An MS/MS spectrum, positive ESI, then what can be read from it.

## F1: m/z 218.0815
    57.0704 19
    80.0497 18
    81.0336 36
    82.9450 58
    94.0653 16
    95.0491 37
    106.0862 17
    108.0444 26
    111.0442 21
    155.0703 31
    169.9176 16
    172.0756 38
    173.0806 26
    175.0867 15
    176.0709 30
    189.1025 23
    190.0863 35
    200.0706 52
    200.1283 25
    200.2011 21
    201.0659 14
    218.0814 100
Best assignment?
Composition C12H12NO3+; not identified further. A better scan would help confirm this. Elutes at 3.7 min.

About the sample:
Organism: Homo sapiens
Mass spectrometer: Q Exactive
Study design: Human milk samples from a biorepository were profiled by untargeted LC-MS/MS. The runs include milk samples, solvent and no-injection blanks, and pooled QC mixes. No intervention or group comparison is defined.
Material: human milk
